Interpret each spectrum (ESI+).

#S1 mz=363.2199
strong (>30%): 81.070 [C6H9+] 93.070 [C7H9+] 95.086 [C7H11+] 107.086 [C8H11+] 109.065 [C7H9O+] 109.101 [C8H13+] 119.086 [C9H11+] 121.101 [C9H13+] 133.101 [C10H13+] 145.101 [C11H13+] 157.101 [C12H13+] 299.164 309.188 [C18H29O2S+ (loss of 3 H2O)] 327.160 327.199 [C18H31O3S+ (loss of 2 H2O)] 345.170 345.210 [C18H33O4S+ (loss of H2O)] 363.220 [precursor]
Assignment: Tentative composition C18H35O5S+. This spectrum alone may not be enough to confirm it. Retention time: 432 s.

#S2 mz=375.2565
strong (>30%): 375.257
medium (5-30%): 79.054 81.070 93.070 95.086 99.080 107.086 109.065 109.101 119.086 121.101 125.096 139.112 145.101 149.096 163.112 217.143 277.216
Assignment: Tentative formulas, best first: C20H39O4S+ 0.57. If right, neutral C20H38O4S, [M+H]+. Assuming C20H39O4S+: fragment formulas: 277.216 C18H29O2+, 217.143 C11H21O4+, 163.112 C11H15O+, 149.096 C10H13O+, 145.101 C11H13+, 139.112 C9H15O+, 125.096 C8H13O+, 121.101 C9H13+, 119.086 C9H11+, 109.101 C8H13+, 109.065 C7H9O+, 107.086 C8H11+, 99.080 C6H11O+, 95.086 C7H11+, 93.070 C7H9+, 81.070 C6H9+, 79.054 C6H7+. Retention time: 433 s.

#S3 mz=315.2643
strong (>30%): 212.201 [C13H26NO+ (loss of C4H9NO2)]
medium (5-30%): 163.075 [C10H11O2+ (loss of C7H24N2O)] 191.070 219.065
weak (<5%): 81.070 95.086 155.143 241.098 255.114 283.108
Assignment: Tentative composition C17H35N2O3+. Retention time: 434 s.

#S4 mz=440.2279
strong (>30%): 89.060 [C4H9O2+] 95.086 [C7H11+] 99.044 [C5H7O2+] 107.086 [C8H11+] 121.101 [C9H13+] 133.086 [C6H13O3+] 145.101 [C11H13+] 149.096 [C10H13O+] 151.076 [C9H11O2+] 191.107 [C12H15O2+] 327.160 341.176 345.171 359.187 [C21H27O5+ (loss of CH7NO3)] 377.198 387.179 405.192 [C22H29O7+ (loss of H2O + NH3)] 423.210
Assignment: Ion C22H34NO8+, likely [M+NH4]+ of C22H30O8; structure open. Retention time: 434 s.

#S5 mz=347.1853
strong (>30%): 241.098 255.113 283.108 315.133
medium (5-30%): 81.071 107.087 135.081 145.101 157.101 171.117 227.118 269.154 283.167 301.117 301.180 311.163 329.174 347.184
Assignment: Composition C20H27O5+; not identified further. This scan alone may not settle the call. Some main peaks are unassigned, so the spectrum may be mixed. Retention time: 435 s.

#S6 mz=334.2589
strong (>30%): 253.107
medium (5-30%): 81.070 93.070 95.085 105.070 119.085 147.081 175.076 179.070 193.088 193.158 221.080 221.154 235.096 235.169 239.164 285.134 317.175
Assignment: Tentative composition C17H36NO5+. Retention time: 438 s.

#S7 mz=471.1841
strong (>30%): 281.100 [C12H18NaO6+ (loss of C8H14O5)] 471.184 [precursor]
medium (5-30%): 195.063 [C8H12NaO4+] 213.073 [C8H14NaO5+] 299.110 [C12H20NaO7+ (loss of C8H12O4)] 367.137 [C16H24NaO8+ (loss of C4H8O3)] 385.147 [C16H26NaO9+ (loss of C4H6O2)]
weak (<5%): 81.070 89.060 [C4H9O2+] 93.070 95.049 99.044 [C5H7O2+] 107.085 119.086 123.081 127.037 [C4H8NaO3+] 135.081 171.065
Assignment: Likely CC(O)CC(=O)OC(C)CC(=O)OC(C)CC(=O)OC(C)CC(=O)OC(C)CC(=O)O (C20H32O11, [M+Na]+). Likely class: Carboxylic acids and derivatives. Retention time: 439 s.
Possible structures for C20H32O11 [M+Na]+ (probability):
  77% CC(O)CC(=O)OC(C)CC(=O)OC(C)CC(=O)OC(C)CC(=O)OC(C)CC(=O)O
  23% none of these

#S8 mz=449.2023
strong (>30%): 87.044 [C4H7O2+] 155.070 [C8H11O3+] 173.081 [C8H13O4+]
medium (5-30%): 89.060 [C4H9O2+] 99.044 [C5H7O2+] 105.055 [C4H9O3+] 107.086 [C8H11+] 109.065 [C7H9O+] 119.085 [C9H11+] 133.101 [C10H13+] 135.080 [C9H11O+] 191.091 [C8H15O5+] 241.105 259.117 [C12H19O6+ (loss of C8H14O5)] 277.129 [C12H21O7+ (loss of C8H12O4)] 317.113
weak (<5%): 93.070 [C7H9+] 95.086 [C7H11+]
Assignment: [M+H]+ of C20H32O11; a weak lead is CC(O)CC(=O)OC(C)CC(=O)OC(C)CC(=O)OC(C)CC(=O)OC(C)CC(=O)O or something close to it. Likely class: Carboxylic acids and derivatives. Retention time: 440 s.
Possible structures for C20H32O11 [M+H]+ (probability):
  31% CC(O)CC(=O)OC(C)CC(=O)OC(C)CC(=O)OC(C)CC(=O)OC(C)CC(=O)O
  69% none of these

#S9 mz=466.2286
strong (>30%): 87.044 [C4H7O2+] 155.070 [C8H11O3+] 173.081 [C8H13O4+] 259.118 [C12H19O6+]
medium (5-30%): 105.055 [C4H9O3+] 191.091 [C8H15O5+] 241.107 [C12H17O5+] 277.128 [C12H21O7+ (loss of C8H15NO4)] 345.154 [C16H25O8+ (loss of C4H11NO3)] 363.165 [C16H27O9+ (loss of C4H9NO2)]
Assignment: Likely CC(O)CC(=O)OC(C)CC(=O)OC(C)CC(=O)OC(C)CC(=O)OC(C)CC(=O)O (C20H32O11, [M+NH4]+). Likely class: Carboxylic acids and derivatives. Retention time: 441 s.
Possible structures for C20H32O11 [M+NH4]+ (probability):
  74% CC(O)CC(=O)OC(C)CC(=O)OC(C)CC(=O)OC(C)CC(=O)OC(C)CC(=O)O
  26% none of these

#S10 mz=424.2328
strong (>30%): 87.044 [C4H7O2+] 343.191 [C21H27O4+ (loss of CH7NO3)] 371.186 [C22H27O5+ (loss of 2 H2O + NH3)] 389.159 389.197 [C22H29O6+ (loss of H2O + NH3)] 407.169 407.208
medium (5-30%): 93.070 [C7H9+] 109.065 [C7H9O+] 119.086 [C9H11+] 315.160 [C19H23O4+ (loss of C3H11NO3)] 325.181 [C21H25O3+ (loss of CH9NO4)] 329.138 [C19H21O5+ (loss of C3H13NO2)] 329.176 [C20H25O4+ (loss of C2H9NO3)] 343.154 [C20H23O5+ (loss of C2H11NO2)] 353.176 [C22H25O4+ (loss of H9NO3)] 361.164 [C20H25O6+ (loss of C2H9NO)] 375.144
Assignment: Ion C22H34NO7+, likely [M+NH4]+ of C22H30O7; structure open. Retention time: 445 s.

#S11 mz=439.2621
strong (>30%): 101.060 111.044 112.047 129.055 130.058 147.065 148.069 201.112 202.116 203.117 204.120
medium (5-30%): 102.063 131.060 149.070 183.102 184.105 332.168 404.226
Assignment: Losses from the precursor: H2O + NH3 to 404.226. Fragments with one fitting formula: 147.065 C6H11O4+, 129.055 C6H9O3+, 111.044 C6H7O2+, 101.060 C5H9O2+. Retention time: 448 s.

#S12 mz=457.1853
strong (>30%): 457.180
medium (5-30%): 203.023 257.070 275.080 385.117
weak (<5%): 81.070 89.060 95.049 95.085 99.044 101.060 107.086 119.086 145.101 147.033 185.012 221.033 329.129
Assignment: Fragments with one fitting formula: 119.086 C9H11+, 107.086 C8H11+, 101.060 C5H9O2+, 99.044 C5H7O2+, 95.085 C7H11+, 95.049 C6H7O+, 89.060 C4H9O2+, 81.070 C6H9+. Retention time: 449 s.

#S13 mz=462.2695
strong (>30%): 111.044 [C6H7O2+] 129.055 [C6H9O3+] 147.065 [C6H11O4+] 201.112 [C10H17O4+]
medium (5-30%): 81.070 [C6H9+] 89.060 [C4H9O2+] 93.070 [C7H9+] 95.086 [C7H11+] 101.060 [C5H9O2+] 107.086 [C8H11+] 121.101 [C9H13+] 133.086 [C6H13O3+] 137.096 [C9H13O+] 149.096 [C10H13O+] 163.112 [C11H15O+] 183.102 [C10H15O3+] 191.107 [C12H15O2+] 329.161
Assignment: Ion C22H40NO9+, likely [M+NH4]+ of C22H36O9; structure open. Retention time: 449 s.

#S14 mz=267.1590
strong (>30%): 137.060 [C8H9O2+ (loss of C7H14O2)] 221.117 [C13H17O3+ (loss of C2H6O)]
medium (5-30%): 81.070 [C6H9+ (loss of C9H14O4)] 107.086 [C8H11+ (loss of C7H12O4)] 109.065 [C7H9O+ (loss of C8H14O3)] 119.086 [C9H11+ (loss of C6H12O4)] 133.101 [C10H13+ (loss of C5H10O4)] 161.096 [C11H13O+ (loss of C4H10O3)] 175.112 [C12H15O+ (loss of C3H8O3)] 189.127 [C13H17O+ (loss of C2H6O3)] 203.143 [C14H19O+ (loss of CH2O2 + H2O)] 217.122 [C14H17O2+ (loss of CH6O2)] 221.153 [C14H21O2+ (loss of CH2O2)] 231.138 [C15H19O2+ (loss of 2 H2O)] 235.133 [C14H19O3+ (loss of CH4O)] 249.112 249.149 [C15H21O3+ (loss of H2O)] 267.160 [precursor]
Assignment: Composition C15H23O4+; not identified further. This scan alone may not settle the call. Retention time: 452 s.

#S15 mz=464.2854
strong (>30%): 111.044 [C6H7O2+] 129.055 [C6H9O3+] 147.065 [C6H11O4+] 201.112 [C10H17O4+]
medium (5-30%): 81.070 [C6H9+] 83.049 [C5H7O+] 95.049 [C6H7O+] 99.044 [C5H7O2+] 101.060 [C5H9O2+] 104.107 107.086 [C8H11+] 119.086 [C9H11+] 183.102 [C10H15O3+] 329.159 401.217 [C20H33O8+ (loss of C2H9NO)] 429.186 447.200 464.287 [precursor]
Assignment: Ion C22H42NO9+, likely [M+NH4]+ of C22H38O9; structure open. Retention time: 453 s.

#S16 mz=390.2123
strong (>30%): 93.070 [C7H9+] 95.086 [C7H11+] 99.044 [C5H7O2+] 109.065 [C7H9O+] 119.086 [C9H11+] 121.101 [C9H13+] 123.081 [C8H11O+] 133.101 [C10H13+] 145.101 [C11H13+] 149.096 [C10H13O+] 151.075 [C9H11O2+] 155.070 [C8H11O3+] 173.081 [C8H13O4+] 323.149 [C17H23O6+ (loss of CH9NO2)] 345.155 [C16H25O8+ (loss of C2H7N)] 372.180 373.165 373.201
Assignment: Ion C18H32NO8+, likely [M+NH4]+ of C18H28O8; structure open. This scan alone may not settle the call. Retention time: 457 s.

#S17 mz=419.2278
strong (>30%): 101.060 [C5H9O2+] 111.044 [C6H7O2+] 129.055 [C6H9O3+] 147.065 [C6H11O4+] 201.112 [C10H17O4+]
medium (5-30%): 83.049 [C5H7O+] 105.070 [C8H9+] 107.086 [C8H11+] 119.086 [C9H11+] 131.085 [C10H11+] 145.101 [C11H13+] 173.133 [C13H17+] 183.102 [C10H15O3+] 202.115 233.154
weak (<5%): 93.070 [C7H9+] 95.049 [C6H7O+] 109.065 [C7H9O+]
Assignment: Tentatively (AA-BD)2 linear, O=C(O)CCCCC(=O)OCCCCOC(=O)CCCCC(=O)OCCCCO (C20H34O9, [M+H]+). Retention time: 458 s.
Possible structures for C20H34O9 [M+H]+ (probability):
  59% (AA-BD)2 linear, O=C(O)CCCCC(=O)OCCCCOC(=O)CCCCC(=O)OCCCCO
  41% none of these

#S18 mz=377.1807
strong (>30%): 87.044 [C4H7O2+] 101.060 [C5H9O2+] 119.070 [C5H11O3+] 155.070 [C8H11O3+]
medium (5-30%): 81.070 [C6H9+] 93.070 [C7H9+] 95.086 [C7H11+] 105.070 [C8H9+] 107.085 [C8H11+] 109.065 [C7H9O+] 119.085 [C9H11+] 121.065 [C8H9O+] 133.101 [C10H13+] 145.101 [C11H13+] 173.081 [C8H13O4+] 205.108 [C9H17O5+ (loss of C8H12O4)] 341.176 359.187
Assignment: Ion C17H29O9+, likely [M+H]+ of C17H28O9; structure open. Retention time: 459 s.
Possible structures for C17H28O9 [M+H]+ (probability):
  6% COC(=O)CC(C)OC(=O)CC(C)OC(=O)CC(C)OC(=O)CC(C)O (in silico)
  4% COC(C)CC(=O)OC(C)CC(=O)OC(C)CC(=O)OC(C)CC(=O)O (in silico)
  90% none of these

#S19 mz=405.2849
strong (>30%): 277.216 [C18H29O2+ (loss of C3H12O5)]
medium (5-30%): 79.054 [C6H7+] 81.070 [C6H9+] 93.070 [C7H9+] 95.049 [C6H7O+] 95.086 [C7H11+] 97.101 [C7H13+] 105.070 [C8H9+] 107.086 [C8H11+] 119.086 [C9H11+] 121.101 [C9H13+] 125.096 [C8H13O+] 133.101 [C10H13+] 139.112 [C9H15O+] 147.117 [C11H15+] 151.112 [C10H15O+] 165.127 [C11H17O+] 295.228 [C18H31O3+ (loss of C3H10O4)]
Assignment: A weak lead: MG 18:1;O3, C21H40O7, [M+H]+. Retention time: 459 s.

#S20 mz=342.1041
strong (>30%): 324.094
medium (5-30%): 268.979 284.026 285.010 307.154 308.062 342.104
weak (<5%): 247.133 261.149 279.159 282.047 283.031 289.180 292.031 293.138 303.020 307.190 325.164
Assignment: Tentative formulas, best first: C21H13FN3O+ 0.61. If right, neutral C21H12FN3O, [M+H]+. Losses from the precursor: H2O to 324.094. Retention time: 460 s.

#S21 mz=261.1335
strong (>30%): 101.060 [C5H9O2+ (loss of C7H12O4)] 111.044 [C6H7O2+ (loss of C6H14O4)] 115.075 [C6H11O2+ (loss of C6H10O4)] 129.055 [C6H9O3+ (loss of C6H12O3)] 143.070 [C7H11O3+ (loss of C5H10O3)] 161.081 [C7H13O4+ (loss of C5H8O2)]
medium (5-30%): 83.049 [C5H7O+ (loss of C7H14O5)] 97.065 [C6H9O+ (loss of C6H12O5)] 179.107 [C11H15O2+ (loss of CH6O4)]
weak (<5%): 105.070 115.039 [C5H7O3+ (loss of C7H14O3)] 133.101 147.065 [C6H11O4+ (loss of C6H10O2)] 151.112 201.127 215.144 243.138 247.118
Assignment: Ion C12H21O6+, likely [M+H]+ of C12H20O6; structure open. Retention time: 465 s.

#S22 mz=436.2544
strong (>30%): 111.044 [C6H7O2+] 129.055 [C6H9O3+] 147.065 [C6H11O4+] 201.112 [C10H17O4+]
medium (5-30%): 83.049 [C5H7O+] 101.060 [C5H9O2+] 183.102 [C10H15O3+] 329.160
weak (<5%): 99.044 119.086 311.150 355.191 401.221
Assignment: Tentatively (AA-BD)2 linear, O=C(O)CCCCC(=O)OCCCCOC(=O)CCCCC(=O)OCCCCO (C20H34O9, [M+NH4]+). Likely class: Hydroxy acids and derivatives. Retention time: 466 s.
Possible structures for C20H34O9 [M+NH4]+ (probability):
  62% (AA-BD)2 linear, O=C(O)CCCCC(=O)OCCCCOC(=O)CCCCC(=O)OCCCCO
  38% none of these

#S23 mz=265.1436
strong (>30%): 191.107 [C12H15O2+ (loss of C3H6O2)] 247.170
medium (5-30%): 107.086 [C8H11+ (loss of C7H10O4)] 119.086 [C9H11+ (loss of C6H10O4)] 135.081 [C9H11O+ (loss of C6H10O3)] 145.101 [C11H13+ (loss of C4H8O4)] 149.096 [C10H13O+ (loss of C5H8O3)] 159.117 [C12H15+ (loss of C3H6O4)] 163.112 [C11H15O+ (loss of C4H6O3)] 187.112 [C13H15O+ (loss of C2H6O3)] 201.164 205.123 [C13H17O2+ (loss of C2H4O2)] 205.159 219.139 [C14H19O2+ (loss of CH2O2)] 219.174 233.117 [C14H17O3+ (loss of CH4O)] 247.133 [C15H19O3+ (loss of H2O)] 265.144 [precursor]
Assignment: Ion C15H21O4+, likely [M+H]+ of C15H20O4; structure open. Retention time: 468 s.

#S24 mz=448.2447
strong (>30%): 150.055 [C8H8NO2+]
medium (5-30%): 106.065 [C7H8N+] 132.044 [C8H6NO+] 287.103 [C15H15N2O4+ (loss of C8H19NO2)] 305.113 [C15H17N2O5+ (loss of C8H17NO)]
weak (<5%): 243.113 269.092
Assignment: Tentative composition C23H34N3O6+. Retention time: 469 s.
Possible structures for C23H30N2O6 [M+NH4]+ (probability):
  14% O=C(Nc1ccc(Cc2ccc(NC(=O)OCCCCO)cc2)cc1)OCCCCO
  86% none of these

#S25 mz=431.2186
strong (>30%): 150.055 [C8H8NO2+]
medium (5-30%): 106.065 [C7H8N+] 132.045 [C8H6NO+]
weak (<5%): 81.070 95.049 95.086 107.086 109.065 109.101 119.086 121.101 123.081 131.086 145.101 163.112 269.093 [C15H13N2O3+ (loss of C8H18O3)] 287.102 305.113 [C15H17N2O5+ (loss of C8H14O)]
Assignment: Ion C23H31N2O6+, likely [M+H]+ of C23H30N2O6; structure open. Retention time: 469 s.
Possible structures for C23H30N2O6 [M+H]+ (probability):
  11% O=C(Nc1ccc(Cc2ccc(NC(=O)OCCCCO)cc2)cc1)OCCCCO
  3% CC(C)(CO)OC(=O)Nc1ccc(Cc2ccc(NC(=O)OC(C)(C)CO)cc2)cc1 (in silico)
  86% none of these

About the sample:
Source given for the study: environmental samples
Acquired on: Q Exactive
Preparation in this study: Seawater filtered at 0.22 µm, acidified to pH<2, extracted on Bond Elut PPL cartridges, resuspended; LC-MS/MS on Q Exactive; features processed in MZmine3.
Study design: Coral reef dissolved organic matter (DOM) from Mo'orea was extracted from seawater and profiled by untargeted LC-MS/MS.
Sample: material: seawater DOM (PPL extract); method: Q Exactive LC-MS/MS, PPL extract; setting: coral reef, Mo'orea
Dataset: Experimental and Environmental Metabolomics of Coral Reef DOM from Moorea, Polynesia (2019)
